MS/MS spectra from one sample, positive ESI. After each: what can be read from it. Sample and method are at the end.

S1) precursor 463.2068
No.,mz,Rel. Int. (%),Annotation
1,399.1917,100,C22H27N2O5+ (CH2O2 + H2O lost)
2,303.1704,60,C17H23N2O3+
3,120.0808,53,
4,281.1497,51,C14H21N2O4+
5,282.1338,40,C14H20NO5+
6,225.0871,37,C10H13N2O4+
7,186.0762,36,C8H12NO4+
8,417.2022,34,C22H29N2O6+ (CH2O2 lost)
9,299.1602,28,C14H23N2O5+
10,349.1759,26,C18H25N2O5+
11,343.1289,26,C18H19N2O5+
12,315.1342,25,C17H19N2O4+
13,228.1233,23,C11H18NO4+
14,236.1283,19,C13H18NO3+
15,445.1976,18,C23H29N2O7+ (H2O lost)
16,400.1951,17,
17,286.1440,15,C17H20NO3+
18,168.0659,14,C8H10NO3+
19,270.1341,14,C13H20NO5+
20,140.0707,14,C7H10NO2+
21,375.1913,13,C20H27N2O5+ (C3H4O3 lost)
22,182.1175,12,C10H16NO2+
23,371.1962,12,C21H27N2O4+ (C2H4O4 lost)
24,166.0863,12,C9H12NO2+
25,315.1551,12,C14H23N2O6+
26,353.1856,12,C21H25N2O3+
27,333.1446,11,C17H21N2O5+
28,351.1521,11,
29,213.0868,11,C9H13N2O4+
30,365.1680,10,
31,252.1234,10,C13H18NO4+
32,251.1393,9,C13H19N2O3+
33,244.0972,8,C14H14NO3+
34,115.0756,7,C6H11O2+
35,303.1346,7,C16H19N2O4+
36,304.1545,7,C17H22NO4+
ID: Likely formula C23H30N2O8 ([M+H]+, ion C23H31N2O8+). Class: Carboxylic acids and derivatives. Confidence 0.86. tR 4.0 min.

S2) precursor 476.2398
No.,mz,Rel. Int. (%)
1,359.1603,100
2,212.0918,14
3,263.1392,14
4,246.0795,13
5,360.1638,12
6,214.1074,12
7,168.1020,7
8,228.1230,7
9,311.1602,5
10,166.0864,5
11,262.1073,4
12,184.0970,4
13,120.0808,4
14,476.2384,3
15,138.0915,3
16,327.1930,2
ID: Ranked ion formulas (unconfirmed): C24H34N3O7+ 0.30. tR 4.0 min.

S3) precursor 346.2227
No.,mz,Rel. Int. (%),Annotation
1,214.1074,100,C10H16NO4+
2,168.1021,95,C9H14NO2+
3,228.1232,93,C11H18NO4+
4,182.1177,75,C10H16NO2+
5,114.0550,39,C5H8NO2+
6,215.1109,31,
7,229.1264,23,
8,183.1210,20,
9,169.1055,19,
10,123.0804,19,C8H11O+
11,300.1230,16,
12,101.0599,11,C5H9O2+
13,186.1125,10,C9H16NO3+
14,169.0863,10,C9H13O3+
15,115.0754,9,C6H11O2+
16,109.0648,8,C7H9O+
17,200.1282,7,C10H18NO3+
18,113.0597,7,C6H9O2+
19,328.1182,7,
20,111.0804,7,C7H11O+
21,125.0598,6,C7H9O2+
22,310.1073,6,
23,120.0808,6,
24,158.1178,6,C8H16NO2+
25,200.0738,5,
26,228.0690,5,
27,132.1018,4,C6H14NO2+
28,346.2222,4,C17H32NO6+ (precursor)
29,121.1013,4,C9H13+
30,141.0911,4,C8H13O2+
31,137.0961,4,C9H13O+
32,111.0441,4,
33,171.1018,4,
34,165.0909,4,
35,170.0967,4,
36,153.0913,4,
ID: Ion formula probably C17H32NO6+. Confidence 0.52. tR 4.0 min.

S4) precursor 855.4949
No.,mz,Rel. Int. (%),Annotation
1,360.1920,100,C19H26N3O4+
2,397.2448,33,
3,263.1391,21,C14H19N2O3+
4,298.1762,14,C14H24N3O4+
5,496.3130,12,
6,478.3028,11,
7,296.1969,10,C15H26N3O3+
8,197.1284,9,C10H17N2O2+
9,361.1950,8,
10,468.3183,7,
11,369.2498,6,
12,379.2340,5,
13,169.1334,5,C9H17N2O+
14,395.2654,5,
15,280.1657,4,
16,459.2602,3,
17,398.2486,2,
18,195.1127,2,
ID: [M+H]+ of C43H66N8O10; a weak lead is CC(C)C(NC(=O)C(NC(=O)C1CCCN1C(=O)C(N)C(C)O)C(C)C)C(=O)NC(C(=O)N1CCCC1C(=O)N1CCCC1C(=O)NC(Cc1ccccc1)C(=O)O)C(C)C or something close to it. Class: Polypeptides. Confidence 0.63. tR 3.9 min.
Structure candidates for C43H66N8O10 [M+H]+, most likely first: CC(C)C(NC(=O)C(NC(=O)C1CCCN1C(=O)C(N)C(C)O)C(C)C)C(=O)NC(C(=O)N1CCCC1C(=O)N1CCCC1C(=O)NC(Cc1ccccc1)C(=O)O)C(C)C: 0.63; not listed: 0.37

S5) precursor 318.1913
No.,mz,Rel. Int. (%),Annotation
1,273.1347,100,
2,101.0598,92,C5H9O2+
3,115.0755,86,C6H11O2+
4,123.0805,85,C8H11O+
5,157.0860,53,C8H13O3+
6,205.0722,50,
7,137.0962,43,C9H13O+
8,113.0599,34,C6H9O2+
9,155.1067,34,C9H15O2+
10,179.1067,34,
11,109.1013,30,C8H13+
12,169.0861,30,C9H13O3+
13,109.0649,27,C7H9O+
14,181.1222,23,C11H17O2+
15,111.0805,20,C7H11O+
16,141.0910,18,C8H13O2+
17,165.0912,17,C10H13O2+
18,127.0754,17,C7H11O2+
19,121.1012,17,C9H13+
20,225.1118,17,C12H17O4+ (C3H11NO2 lost)
21,111.0440,16,C6H7O2+
22,183.1014,16,C10H15O3+
23,139.0754,15,C8H11O2+
24,125.0598,15,C7H9O2+
25,277.1045,13,
26,147.0804,13,C10H11O+
27,143.0705,11,C7H11O3+
28,105.0699,11,C8H9+
29,153.0909,10,C9H13O2+
30,283.1542,10,C15H23O5+ (H2O + NH3 lost)
31,265.1431,10,C15H21O4+ (2 H2O + NH3 lost)
32,255.1592,10,C14H23O4+ (CH5NO2 lost)
33,301.1643,9,C15H25O6+ (NH3 lost)
34,113.0961,8,C7H13O+
35,119.0854,8,C9H11+
36,239.1643,8,C14H23O3+ (CH5NO3 lost)
ID: Likely formula C15H24O6 ([M+NH4]+, ion C15H28NO6+). Confidence 0.85. tR 4.0 min.

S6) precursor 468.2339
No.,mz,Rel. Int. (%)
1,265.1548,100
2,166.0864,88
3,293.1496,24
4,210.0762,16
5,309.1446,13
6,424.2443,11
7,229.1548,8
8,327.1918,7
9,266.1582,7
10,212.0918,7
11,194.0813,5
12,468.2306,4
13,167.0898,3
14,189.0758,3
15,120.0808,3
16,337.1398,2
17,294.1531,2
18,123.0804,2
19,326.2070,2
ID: Losses from the precursor: CO2 to 424.2443, C8H13NO5 to 265.1548. Ranked ion formulas (unconfirmed): C22H34N3O8+ 0.44. tR 3.9 min.

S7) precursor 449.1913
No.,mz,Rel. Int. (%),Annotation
1,332.1130,100,C17H18NO6+
2,286.1075,85,C16H16NO4+
3,267.1341,77,C13H19N2O4+
4,403.1866,65,C21H27N2O6+ (CH2O2 lost)
5,385.1759,61,C21H25N2O5+ (CH2O2 + H2O lost)
6,268.1180,50,C13H18NO5+
7,357.1812,32,C20H25N2O4+ (C2H4O4 lost)
8,256.1181,29,C12H18NO5+
9,304.1180,27,C16H18NO5+
10,359.1602,18,C19H23N2O5+ (C3H6O3 lost)
11,222.1128,17,C12H16NO3+
12,285.1448,16,C13H21N2O5+
13,120.0809,15,
14,262.1075,12,C14H16NO4+
15,333.1164,11,
16,238.1072,11,C12H16NO4+
17,228.1233,10,C11H18NO4+
18,189.0759,9,C8H13O5+
19,284.1134,9,C13H18NO6+
20,386.1798,8,
21,302.1592,8,C14H24NO6+
22,360.1629,8,
23,182.1176,8,C10H16NO2+
24,287.1100,8,
25,168.0657,7,C8H10NO3+
26,256.1542,7,C13H22NO4+
27,404.1897,7,
28,166.0865,6,C9H12NO2+
29,123.0806,6,C8H11O+
30,212.0919,6,C10H14NO4+
31,216.1023,6,C13H14NO2+
32,239.1394,6,C12H19N2O3+
33,263.1390,5,C14H19N2O3+
34,255.1340,4,C12H19N2O4+
35,358.1846,4,
36,240.1233,4,
ID: Likely formula C22H28N2O8 ([M+H]+, ion C22H29N2O8+). Class: Carboxylic acids and derivatives. Confidence 0.87. tR 3.9 min.

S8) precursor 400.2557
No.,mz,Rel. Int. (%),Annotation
1,400.2559,100,C18H34N5O5+ (precursor)
2,158.0926,24,C6H12N3O2+
3,175.1191,13,C6H15N4O2+
4,198.1490,6,C11H20NO2+
5,285.1212,4,
6,112.0870,4,C5H10N3+
7,115.0867,3,C5H11N2O+
8,116.0707,3,C5H10NO2+
9,287.1371,3,
10,302.1003,3,
11,286.1249,2,
12,341.2072,2,C17H29N2O5+ (CH5N3 lost)
13,188.0684,1,
14,226.1441,1,C12H20NO3+
15,254.0999,1,
16,340.2229,1,C17H30N3O4+ (CH4N2O lost)
17,382.2439,1,C18H32N5O4+ (H2O lost)
18,383.2290,1,
19,113.0711,1,
20,366.2028,1,
21,185.1038,1,
22,157.1086,1,
23,340.1336,1,
24,159.0961,1,
25,358.2344,1,
ID: Likely formula C18H33N5O5 ([M+H]+, ion C18H34N5O5+). Confidence 0.85. tR 3.8 min.

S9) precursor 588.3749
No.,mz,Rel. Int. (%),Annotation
1,245.1286,100,C14H17N2O2+
2,358.2128,80,C20H28N3O3+
3,211.1442,65,C11H19N2O2+
4,217.1337,63,C13H17N2O+
5,183.1493,42,C10H19N2O+
6,324.2284,40,C17H30N3O3+
7,471.2966,34,C26H39N4O4+
8,443.3019,33,C25H39N4O3+
9,199.1806,20,C11H23N2O+
10,441.3068,19,C22H41N4O5+
11,231.1705,17,C11H23N2O3+
12,120.0808,17,
13,227.1754,15,C12H23N2O2+
14,588.3762,15,C31H50N5O6+ (precursor)
15,246.1320,13,
16,359.2163,12,
17,212.1476,12,
18,343.2427,10,
19,340.2021,8,C20H26N3O2+
20,342.2390,8,C17H32N3O4+
21,184.1528,6,
22,218.1370,5,
23,261.1602,4,C15H21N2O2+
24,472.3006,4,
25,444.3047,4,
26,228.1233,3,
27,129.1023,3,
28,136.0755,3,
29,489.3073,3,
30,229.1551,3,
31,442.3107,3,
32,325.2310,3,
33,423.2967,2,
34,115.0754,2,
35,325.1762,2,
36,426.2754,2,
ID: [M+H]+ of C31H49N5O6; a weak lead is CCC(C)C(NC(=O)C1CCCN1C(=O)C(N)Cc1ccccc1)C(=O)NC(CC(C)C)C(=O)NC(C(=O)O)C(C)C or something close to it. Class: Polypeptides. Confidence 0.52. tR 3.9 min.
Structure candidates for C31H49N5O6 [M+H]+, most likely first: CCC(C)C(NC(=O)C(NC(=O)C1CCCN1C(=O)C(N)Cc1ccccc1)C(C)CC)C(=O)NC(C(=O)O)C(C)C: 0.15; CCC(C)C(NC(=O)C1CCCN1C(=O)C(N)Cc1ccccc1)C(=O)NC(CC(C)C)C(=O)NC(C(=O)O)C(C)C: 0.04; not listed: 0.81

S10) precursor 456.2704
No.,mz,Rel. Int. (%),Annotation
1,325.1761,100,C16H25N2O5+
2,212.0919,87,C10H14NO4+
3,229.1549,21,C11H21N2O3+
4,184.0970,11,C9H14NO3+
5,228.1232,8,C11H18NO4+
6,182.1177,7,C10H16NO2+
7,326.1794,7,
8,296.1130,6,C14H18NO6+
9,341.2071,5,C17H29N2O5+
10,213.0953,4,
11,166.0864,3,
12,297.1167,2,
13,114.0551,2,
ID: Likely formula C22H37N3O7 ([M+H]+, ion C22H38N3O7+). Class: Carboxylic acids and derivatives. Confidence 0.89. tR 3.9 min.

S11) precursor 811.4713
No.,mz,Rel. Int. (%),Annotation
1,360.1921,100,
2,263.1393,23,C14H19N2O3+
3,353.2186,20,
4,424.2923,14,
5,325.2236,13,
6,452.2869,10,
7,361.1955,9,
8,254.1501,8,C12H20N3O3+
9,407.2657,8,
10,169.1337,6,C9H17N2O+
11,197.1285,6,C10H17N2O2+
12,308.1969,4,
13,226.1551,4,
14,155.0817,3,
15,379.2709,3,
16,195.1129,3,
17,296.1966,2,
18,459.2603,2,
ID: Ion formula probably C41H63N8O9+. Confidence 0.76. tR 3.7 min.

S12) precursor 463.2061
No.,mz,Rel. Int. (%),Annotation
1,333.1448,100,C17H21N2O5+
2,379.1504,81,C18H23N2O7+ (C5H8O lost)
3,350.2054,35,
4,417.2022,30,C22H29N2O6+ (CH2O2 lost)
5,315.1342,29,C17H19N2O4+
6,316.1185,20,C17H18NO5+
7,380.1537,10,
8,334.1483,10,
9,303.1703,9,C17H23N2O3+
10,399.1923,9,C22H27N2O5+ (CH2O2 + H2O lost)
11,287.1388,7,C16H19N2O3+
12,270.1127,7,C16H16NO3+
13,463.2072,7,C23H31N2O8+ (precursor)
14,353.1862,6,C21H25N2O3+
15,218.1176,6,C13H16NO2+
16,269.1499,5,C13H21N2O4+
17,190.0863,5,C11H12NO2+
18,418.2051,5,
19,371.1971,5,C21H27N2O4+ (C2H4O4 lost)
20,343.1630,5,
21,361.1398,5,C18H21N2O6+
22,228.1235,4,
23,120.0809,3,
24,316.1379,3,
25,349.1760,3,
26,272.1276,3,
27,116.0708,3,
28,123.0805,3,
29,254.1023,3,
30,237.1211,3,
31,251.1391,3,
32,351.1533,3,
33,282.0977,3,
34,169.0862,2,
35,286.1437,2,
ID: Likely formula C23H30N2O8 ([M+H]+, ion C23H31N2O8+). Class: Carboxylic acids and derivatives. Confidence 0.85. tR 3.6 min.

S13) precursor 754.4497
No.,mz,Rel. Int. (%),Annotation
1,360.1921,100,
2,296.1971,33,C15H26N3O3+
3,263.1393,22,C14H19N2O3+
4,197.1286,15,C10H17N2O2+
5,361.1954,10,
6,395.2656,9,
7,367.2708,7,
8,169.1336,7,C9H17N2O+
9,492.3196,3,
10,195.1130,3,
11,393.2496,3,
12,297.2006,3,
13,459.2613,2,
ID: Likely formula C39H59N7O8 ([M+H]+, ion C39H60N7O8+). Class: Polypeptides. Confidence 0.88. tR 3.8 min.
Structure candidates for C39H59N7O8 [M+H]+, most likely first: CC(C)C(N)C(=O)N1CCCC1C(=O)NC(C(=O)NC(C(=O)N1CCCC1C(=O)N1CCCC1C(=O)NC(Cc1ccccc1)C(=O)O)C(C)C)C(C)C (in silico): 0.12; not listed: 0.88

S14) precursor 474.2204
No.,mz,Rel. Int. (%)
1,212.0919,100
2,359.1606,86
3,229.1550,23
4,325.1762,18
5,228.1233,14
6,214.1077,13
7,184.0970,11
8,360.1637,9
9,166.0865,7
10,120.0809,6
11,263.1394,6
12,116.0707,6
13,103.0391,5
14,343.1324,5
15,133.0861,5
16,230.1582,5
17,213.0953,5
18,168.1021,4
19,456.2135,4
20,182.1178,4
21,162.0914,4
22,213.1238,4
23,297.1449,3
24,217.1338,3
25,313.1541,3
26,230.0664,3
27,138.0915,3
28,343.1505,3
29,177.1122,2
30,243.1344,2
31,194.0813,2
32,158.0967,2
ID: Low-mass fragments fit 116.0707 C5H10NO2+, 103.0391 C4H7O3+. tR 3.7 min.

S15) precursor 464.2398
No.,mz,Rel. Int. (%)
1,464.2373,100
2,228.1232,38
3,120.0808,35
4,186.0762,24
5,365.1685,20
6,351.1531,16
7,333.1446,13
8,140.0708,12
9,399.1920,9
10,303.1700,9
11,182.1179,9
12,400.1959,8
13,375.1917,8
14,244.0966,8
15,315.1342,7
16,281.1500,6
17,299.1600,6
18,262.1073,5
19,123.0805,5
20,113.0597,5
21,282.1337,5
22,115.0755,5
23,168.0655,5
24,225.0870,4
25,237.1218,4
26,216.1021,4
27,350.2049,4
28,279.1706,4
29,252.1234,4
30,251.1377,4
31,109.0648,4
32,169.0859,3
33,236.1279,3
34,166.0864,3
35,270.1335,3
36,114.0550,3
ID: Low-mass fragments fit 168.0655 C8H10NO3+, 140.0708 C7H10NO2+, 123.0805 C8H11O+, 115.0755 C6H11O2+, 114.0550 C5H8NO2+, 113.0597 C6H9O2+, 109.0648 C7H9O+. Ranked ion formulas (unconfirmed): C23H34N3O7+ 0.19. tR 4.0 min.

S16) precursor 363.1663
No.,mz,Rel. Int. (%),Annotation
1,232.0719,100,C11H10N3O3+
2,363.1664,36,C17H23N4O5+ (precursor)
3,176.0821,19,C9H10N3O+
4,233.0756,6,
5,345.1562,6,C17H21N4O4+ (H2O lost)
6,317.1612,5,C16H21N4O3+ (CH2O2 lost)
7,115.0755,2,
ID: Ion formula probably C17H23N4O5+. Confidence 0.69. tR 4.2 min.

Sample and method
Sample origin: Variovorax sp. GV051
Instrument: Q Exactive
Study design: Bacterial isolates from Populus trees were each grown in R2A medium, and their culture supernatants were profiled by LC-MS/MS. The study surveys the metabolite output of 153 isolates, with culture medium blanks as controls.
Extract: methanol-water (1:1)
Method: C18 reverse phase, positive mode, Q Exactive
Strain: Variovorax sp. GV051
Medium: R2A
Material: culture supernatant
Study: Populus trees 153 microbial isolates
Tags: Populus tree, Plant-microbiome
